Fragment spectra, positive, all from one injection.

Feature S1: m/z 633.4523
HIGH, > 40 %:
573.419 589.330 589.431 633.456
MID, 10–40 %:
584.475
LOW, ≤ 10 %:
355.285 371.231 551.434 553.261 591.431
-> Best ion formula, uncertain: C32H66NaO10+. Another ion of the same compound would help confirm this. Much of the strong signal is not assigned to this ion. RT = 2.3 min

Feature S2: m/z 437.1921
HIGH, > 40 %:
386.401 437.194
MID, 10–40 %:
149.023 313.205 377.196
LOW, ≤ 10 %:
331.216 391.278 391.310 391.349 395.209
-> Best ion formula, uncertain: C24H30NaO6+. Possibly formed in the source. Much of the strong signal is not assigned to this ion. RT = 2.3 min

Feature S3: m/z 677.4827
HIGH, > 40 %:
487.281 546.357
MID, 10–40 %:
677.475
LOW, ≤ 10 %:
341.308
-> Best ion formula, uncertain: C34H70NaO11+. Another ion of the same compound would help confirm this. Much of the strong signal is not assigned to this ion. RT = 2.3 min

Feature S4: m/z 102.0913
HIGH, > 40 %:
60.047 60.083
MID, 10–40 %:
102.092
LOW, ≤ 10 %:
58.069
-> Best ion formula, uncertain: C5H12NO+. Much of the strong signal is not assigned to this ion. RT = 2.3 min

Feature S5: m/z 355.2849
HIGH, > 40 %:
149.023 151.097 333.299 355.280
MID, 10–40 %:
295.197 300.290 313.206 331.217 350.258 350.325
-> Best ion formula, uncertain: C19H40NaO4+. RT = 2.3 min

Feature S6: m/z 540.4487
HIGH, > 40 %:
327.202 [C14H31O8+] 524.373 540.448 [C28H62NO8+ precursor]
MID, 10–40 %:
133.086 184.074 [C9H12O4+•]
LOW, ≤ 10 %:
89.061 177.112 492.348 506.361 523.421 [C28H59O8+]
-> C28H62NO8+; most likely C28H58O8 as [M+NH4]+. No structure assigned. Confidence 0.82. RT = 2.3 min.
Structure candidates for C28H58O8 [M+NH4]+, most likely first: CCCCCCCCCCCCCCOCCOCCOCCOCCOCCOCCOCCO (0.41) | CCCCCCCCCCCCC(C)OCCOCCOCCOCCOCCOCCOCCO (in silico) (0.06) | something else (0.53)

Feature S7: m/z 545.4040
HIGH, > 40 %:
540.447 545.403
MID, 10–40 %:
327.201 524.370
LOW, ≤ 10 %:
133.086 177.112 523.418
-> Best ion formula, uncertain: C28H58NaO8+. Another ion of the same compound would help confirm this. RT = 2.3 min

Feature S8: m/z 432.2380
HIGH, > 40 %:
119.085 [C9H11+] 135.082 [C9H11O+] 220.124 [C17H16+•] 235.147 [C18H19+] 331.143 [C18H21NO5+•] 415.217
MID, 10–40 %:
149.025 289.255 313.209 415.360
-> Best ion formula, uncertain: C24H34NO6+. Another ion of the same compound would help confirm this. Confidence 0.78. RT = 2.4 min

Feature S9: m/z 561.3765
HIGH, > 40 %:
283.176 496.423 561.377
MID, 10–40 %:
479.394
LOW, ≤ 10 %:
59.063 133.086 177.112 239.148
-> Best ion formula, uncertain: C28H58KO8+. Another ion of the same compound would help confirm this. RT = 2.4 min

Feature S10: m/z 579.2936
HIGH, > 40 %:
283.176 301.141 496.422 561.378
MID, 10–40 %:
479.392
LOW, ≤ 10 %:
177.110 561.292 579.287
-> Ion formula C32H44NaO8+; adduct and structure open. Another ion of the same compound would help confirm this. Much of the strong signal is not assigned to this ion. RT = 2.4 min

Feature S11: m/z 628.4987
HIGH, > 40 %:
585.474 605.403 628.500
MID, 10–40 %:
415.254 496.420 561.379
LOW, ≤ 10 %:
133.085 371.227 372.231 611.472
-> Best ion formula, uncertain: C32H70NO10+. A better scan would help confirm this. Much of the strong signal is not assigned to this ion. RT = 2.4 min

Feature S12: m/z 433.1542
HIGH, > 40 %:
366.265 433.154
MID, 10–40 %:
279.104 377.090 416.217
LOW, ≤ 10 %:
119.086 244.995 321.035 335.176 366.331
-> Precursor loses C4H8 to 377.090, H3PO4 to 335.176. Low-mass fragments fit 119.086 C9H11+. RT = 2.5 min

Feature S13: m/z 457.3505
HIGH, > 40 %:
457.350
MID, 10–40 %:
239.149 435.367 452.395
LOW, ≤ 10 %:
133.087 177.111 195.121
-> C24H50NaO6+; most likely C24H50O6 as [M+Na]+. No structure assigned. RT = 2.5 min

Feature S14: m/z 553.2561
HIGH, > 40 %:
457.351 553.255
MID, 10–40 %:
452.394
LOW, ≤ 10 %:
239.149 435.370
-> Best ion formula, uncertain: C33H38NaO6+. Another ion of the same compound would help confirm this. Much of the strong signal is not assigned to this ion. RT = 2.5 min

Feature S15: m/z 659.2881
HIGH, > 40 %:
659.288 [C33H50NaO8P2+ precursor]
MID, 10–40 %:
525.182 [C25H35O8P2+] 581.245 637.308
LOW, ≤ 10 %:
337.025 393.088 469.120 [C21H27O8P2+] 657.190
-> Best ion formula, uncertain: C33H50NaO8P2+. Confidence 0.66. RT = 2.5 min.
Structure candidates for C33H50O8P2 [M+Na]+, most likely first: CC(C)(C)c1ccc(OP2(=O)OCC3(CO2)COP(=O)(Oc2ccc(C(C)(C)C)cc2C(C)(C)C)OC3)c(C(C)(C)C)c1 (0.48) | something else (0.52)

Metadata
Organism or sample type: Mus musculus
Material: retinal tissue
Time: 1 year old
Genotype: Abca1/Abcg1 double knockout, rod specific
Project: Metabolomics Workbench ST000682 - GNPS - Retinal tissue knockout to study efflux of cholesterol (AGCA1/G1 double KO - TY and LysM cre) - part II
